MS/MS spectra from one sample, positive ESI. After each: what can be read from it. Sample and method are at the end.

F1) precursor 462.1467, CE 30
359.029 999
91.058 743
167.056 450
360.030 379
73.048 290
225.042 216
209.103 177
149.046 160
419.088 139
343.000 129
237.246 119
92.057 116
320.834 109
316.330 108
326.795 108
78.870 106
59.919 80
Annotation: Reads as siloxane background ion. Confidence 0.95. Eluted at 15.7 min.

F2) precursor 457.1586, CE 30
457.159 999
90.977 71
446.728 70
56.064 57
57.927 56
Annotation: Ion formula C21H26N2NaO8+; adduct and structure open. Another ion of the same compound would help confirm this. Eluted at 15.8 min.

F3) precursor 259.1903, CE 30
174.985 999
129.055 890 C6H9O3+
101.060 539 C5H9O2+
111.045 500 C6H7O2+
147.066 456 C6H11O4+
217.032 247
57.071 195 C4H9+
139.964 113
171.102 97 C9H15O3+ (loss of C5H12O)
185.117 96 C10H17O3+ (loss of C4H10O)
175.985 77
113.060 68 C6H9O2+
156.975 66
55.055 63 C4H7+
167.073 57
119.868 55
157.975 54
130.058 53
Annotation: [M+H]+ of C14H26O4; best candidate, uncertain: dibutyladipate, CCCCOC(=O)CCCCC(=O)OCCCC. Confidence 0.54. Eluted at 15.8 min.
Chance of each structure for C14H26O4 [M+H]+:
dibutyladipate, CCCCOC(=O)CCCCC(=O)OCCCC 54%
Diisobutyl adipate, CC(C)COC(=O)CCCCC(=O)OCC(C)C 19%
something else 27%

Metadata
Source given for the study: Reticulitermes speratus
Instrument: Q Exactive
Sample: isolate: WMC_MT552; tissue: Worker midgut content; organism: Reticulitermes speratus
Accession: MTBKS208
